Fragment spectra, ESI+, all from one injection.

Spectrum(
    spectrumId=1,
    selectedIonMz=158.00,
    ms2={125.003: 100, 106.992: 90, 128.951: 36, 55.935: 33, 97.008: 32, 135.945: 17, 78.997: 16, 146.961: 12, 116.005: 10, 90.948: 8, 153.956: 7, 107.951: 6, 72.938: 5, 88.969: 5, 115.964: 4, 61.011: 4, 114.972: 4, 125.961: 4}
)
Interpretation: Reads as inorganic or metal-containing ion. tR 1.6 min.

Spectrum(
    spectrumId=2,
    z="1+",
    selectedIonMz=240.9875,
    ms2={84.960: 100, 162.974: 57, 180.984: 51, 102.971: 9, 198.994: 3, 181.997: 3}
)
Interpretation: Reads as inorganic or metal-containing ion. tR 1.5 min.

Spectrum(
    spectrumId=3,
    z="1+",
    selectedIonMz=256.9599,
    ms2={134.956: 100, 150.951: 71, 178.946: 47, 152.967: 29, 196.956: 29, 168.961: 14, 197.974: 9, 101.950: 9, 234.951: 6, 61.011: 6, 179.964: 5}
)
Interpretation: Reads as inorganic or metal-containing ion. tR 1.5 min.

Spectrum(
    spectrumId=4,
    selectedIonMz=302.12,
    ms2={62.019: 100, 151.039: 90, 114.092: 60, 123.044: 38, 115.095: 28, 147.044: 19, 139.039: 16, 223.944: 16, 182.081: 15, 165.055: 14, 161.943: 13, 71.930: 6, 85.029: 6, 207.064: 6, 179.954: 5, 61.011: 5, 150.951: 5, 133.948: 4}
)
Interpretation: Small ions: 123.044 C7H7O2+, 114.092 C6H12NO+, 85.029 C4H5O2+. Formula: undetermined. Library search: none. tR 1.5 min.

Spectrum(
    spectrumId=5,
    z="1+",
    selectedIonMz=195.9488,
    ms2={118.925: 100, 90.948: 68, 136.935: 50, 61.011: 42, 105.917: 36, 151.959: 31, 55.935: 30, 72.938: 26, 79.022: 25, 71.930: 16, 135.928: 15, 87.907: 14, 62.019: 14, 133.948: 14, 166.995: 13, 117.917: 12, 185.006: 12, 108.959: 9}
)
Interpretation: Reads as inorganic or metal-containing ion. tR 1.5 min.

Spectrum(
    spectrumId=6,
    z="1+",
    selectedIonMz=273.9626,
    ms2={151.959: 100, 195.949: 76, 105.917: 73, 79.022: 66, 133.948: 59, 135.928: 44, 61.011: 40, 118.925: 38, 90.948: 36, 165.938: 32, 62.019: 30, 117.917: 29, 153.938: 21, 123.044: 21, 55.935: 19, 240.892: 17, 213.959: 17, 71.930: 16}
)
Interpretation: Reads as inorganic or metal-containing ion. tR 1.5 min.

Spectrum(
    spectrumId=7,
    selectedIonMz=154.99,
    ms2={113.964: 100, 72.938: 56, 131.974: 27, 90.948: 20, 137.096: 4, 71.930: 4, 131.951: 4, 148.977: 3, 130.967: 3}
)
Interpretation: Reads as inorganic or metal-containing ion. tR 1.5 min.

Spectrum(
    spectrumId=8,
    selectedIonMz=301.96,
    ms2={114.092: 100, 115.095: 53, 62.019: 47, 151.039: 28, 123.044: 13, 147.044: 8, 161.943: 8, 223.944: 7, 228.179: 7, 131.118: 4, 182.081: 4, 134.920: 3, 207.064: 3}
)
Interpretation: Reads as inorganic or metal-containing ion. This scan alone may not settle the call. tR 1.5 min.

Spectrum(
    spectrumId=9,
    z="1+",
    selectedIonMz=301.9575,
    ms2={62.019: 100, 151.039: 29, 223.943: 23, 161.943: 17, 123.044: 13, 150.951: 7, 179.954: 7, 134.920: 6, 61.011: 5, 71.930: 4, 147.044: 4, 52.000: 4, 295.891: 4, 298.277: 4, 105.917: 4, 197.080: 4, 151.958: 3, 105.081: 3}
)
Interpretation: Reads as inorganic or metal-containing ion. tR 1.6 min.

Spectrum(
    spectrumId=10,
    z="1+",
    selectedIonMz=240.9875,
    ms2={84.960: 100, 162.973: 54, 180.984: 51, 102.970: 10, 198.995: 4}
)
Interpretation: Reads as inorganic or metal-containing ion. This scan alone may not settle the call. tR 1.6 min.

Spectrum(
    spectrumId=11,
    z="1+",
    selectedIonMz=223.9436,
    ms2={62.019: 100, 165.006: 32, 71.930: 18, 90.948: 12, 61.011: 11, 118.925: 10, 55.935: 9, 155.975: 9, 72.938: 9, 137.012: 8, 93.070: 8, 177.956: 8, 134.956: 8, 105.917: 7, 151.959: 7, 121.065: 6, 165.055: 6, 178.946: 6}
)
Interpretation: Reads as inorganic or metal-containing ion. tR 1.6 min.

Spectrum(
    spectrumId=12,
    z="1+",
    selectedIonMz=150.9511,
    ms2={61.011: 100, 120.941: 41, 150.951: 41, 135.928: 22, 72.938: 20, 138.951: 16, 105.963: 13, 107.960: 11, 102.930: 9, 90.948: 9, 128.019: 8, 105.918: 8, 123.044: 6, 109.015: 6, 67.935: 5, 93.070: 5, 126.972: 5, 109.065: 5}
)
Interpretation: Reads as inorganic or metal-containing ion. This scan alone may not settle the call. tR 1.6 min.

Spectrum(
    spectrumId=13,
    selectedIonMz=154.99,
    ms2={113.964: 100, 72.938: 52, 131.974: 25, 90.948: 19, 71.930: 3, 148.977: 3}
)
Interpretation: Reads as inorganic or metal-containing ion. tR 1.6 min.

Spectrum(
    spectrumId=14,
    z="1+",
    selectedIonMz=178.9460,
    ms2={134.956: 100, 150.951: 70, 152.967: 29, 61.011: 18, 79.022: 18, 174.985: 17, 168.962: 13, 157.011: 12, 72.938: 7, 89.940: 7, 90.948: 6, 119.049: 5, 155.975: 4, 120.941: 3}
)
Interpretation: Reads as inorganic or metal-containing ion. tR 1.6 min.

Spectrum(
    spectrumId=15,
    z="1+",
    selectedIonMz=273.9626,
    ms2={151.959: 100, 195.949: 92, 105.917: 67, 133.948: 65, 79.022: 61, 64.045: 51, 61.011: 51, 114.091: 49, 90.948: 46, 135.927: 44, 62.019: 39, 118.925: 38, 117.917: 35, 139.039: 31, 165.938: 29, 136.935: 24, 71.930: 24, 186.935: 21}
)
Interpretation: Reads as inorganic or metal-containing ion. tR 1.6 min.

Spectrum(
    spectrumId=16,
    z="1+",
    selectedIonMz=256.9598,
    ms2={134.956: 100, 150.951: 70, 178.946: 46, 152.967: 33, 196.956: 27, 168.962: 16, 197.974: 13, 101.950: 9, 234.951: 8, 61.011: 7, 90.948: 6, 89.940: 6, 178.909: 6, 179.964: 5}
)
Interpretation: Reads as inorganic or metal-containing ion. tR 1.6 min.

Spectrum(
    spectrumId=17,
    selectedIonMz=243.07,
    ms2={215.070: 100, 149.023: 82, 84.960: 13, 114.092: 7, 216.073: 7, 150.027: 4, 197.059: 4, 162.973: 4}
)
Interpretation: Formula: undetermined. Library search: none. tR 1.6 min.

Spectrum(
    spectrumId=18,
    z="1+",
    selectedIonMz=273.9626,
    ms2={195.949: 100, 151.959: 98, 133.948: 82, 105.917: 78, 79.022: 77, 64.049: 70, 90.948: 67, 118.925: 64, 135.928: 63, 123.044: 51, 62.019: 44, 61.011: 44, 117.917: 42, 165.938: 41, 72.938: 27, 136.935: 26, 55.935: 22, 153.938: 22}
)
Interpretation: Reads as inorganic or metal-containing ion. tR 1.5 min.

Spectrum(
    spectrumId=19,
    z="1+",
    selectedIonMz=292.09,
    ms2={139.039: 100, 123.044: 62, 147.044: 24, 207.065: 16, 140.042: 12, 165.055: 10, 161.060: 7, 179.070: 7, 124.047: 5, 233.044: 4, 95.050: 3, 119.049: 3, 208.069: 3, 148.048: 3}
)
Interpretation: [M+H]+ of C15H14O6, probably epicatechin, Oc1cc(O)c2c(c1)OC(c1ccc(O)c(O)c1)C(O)C2. Class: Flavonoids. What was isolated is the M+1 isotope of that ion. tR 1.6 min.

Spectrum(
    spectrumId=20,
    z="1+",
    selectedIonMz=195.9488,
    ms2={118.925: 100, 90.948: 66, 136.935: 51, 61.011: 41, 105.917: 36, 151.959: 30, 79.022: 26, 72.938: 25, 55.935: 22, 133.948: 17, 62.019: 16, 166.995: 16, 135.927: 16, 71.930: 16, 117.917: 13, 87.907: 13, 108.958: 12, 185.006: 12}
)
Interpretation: Reads as inorganic or metal-containing ion. tR 1.6 min.

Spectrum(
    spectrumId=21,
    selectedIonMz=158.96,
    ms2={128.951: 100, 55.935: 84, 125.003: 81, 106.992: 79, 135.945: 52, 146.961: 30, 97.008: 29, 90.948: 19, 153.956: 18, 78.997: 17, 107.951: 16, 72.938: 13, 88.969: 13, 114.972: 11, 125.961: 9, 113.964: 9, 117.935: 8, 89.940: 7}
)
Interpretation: Reads as inorganic or metal-containing ion. tR 1.5 min.

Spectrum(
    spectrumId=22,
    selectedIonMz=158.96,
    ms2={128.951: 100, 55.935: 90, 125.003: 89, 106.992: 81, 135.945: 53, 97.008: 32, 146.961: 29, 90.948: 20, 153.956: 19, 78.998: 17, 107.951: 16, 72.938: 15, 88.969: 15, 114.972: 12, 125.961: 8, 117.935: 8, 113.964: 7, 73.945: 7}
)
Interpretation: Reads as inorganic or metal-containing ion. tR 1.6 min.

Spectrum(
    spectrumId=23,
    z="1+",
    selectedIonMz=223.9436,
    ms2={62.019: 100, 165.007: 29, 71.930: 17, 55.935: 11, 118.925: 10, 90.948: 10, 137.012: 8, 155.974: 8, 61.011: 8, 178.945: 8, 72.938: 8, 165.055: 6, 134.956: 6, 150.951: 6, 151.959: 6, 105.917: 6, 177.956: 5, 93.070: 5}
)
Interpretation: Reads as inorganic or metal-containing ion. tR 1.5 min.

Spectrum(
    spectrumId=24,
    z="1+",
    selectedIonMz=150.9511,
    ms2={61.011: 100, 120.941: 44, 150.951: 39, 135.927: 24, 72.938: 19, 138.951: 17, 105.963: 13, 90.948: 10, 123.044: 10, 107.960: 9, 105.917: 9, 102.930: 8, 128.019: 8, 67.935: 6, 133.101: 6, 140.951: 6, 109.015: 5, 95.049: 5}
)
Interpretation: Reads as inorganic or metal-containing ion. This scan alone may not settle the call. tR 1.5 min.

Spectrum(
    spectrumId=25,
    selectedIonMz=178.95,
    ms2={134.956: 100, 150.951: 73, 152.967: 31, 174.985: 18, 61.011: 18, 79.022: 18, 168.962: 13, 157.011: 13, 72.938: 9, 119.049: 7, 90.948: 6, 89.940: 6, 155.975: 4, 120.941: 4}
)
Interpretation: Reads as inorganic or metal-containing ion. tR 1.5 min.

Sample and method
Species: Euphorbiaceae
Mass spectrometer: Q-Exactive Plus
Study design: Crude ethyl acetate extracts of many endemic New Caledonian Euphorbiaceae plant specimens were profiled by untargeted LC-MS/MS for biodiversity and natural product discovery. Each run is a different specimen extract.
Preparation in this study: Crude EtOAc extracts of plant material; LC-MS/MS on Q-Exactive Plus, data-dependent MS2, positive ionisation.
Setting: New Caledonia
Material: plant crude extract
Method: Q-Exactive Plus, ddMS2, positive mode
Extract: ethyl acetate
Data set: New Caledonian Euphorbiaceae part2
MassIVE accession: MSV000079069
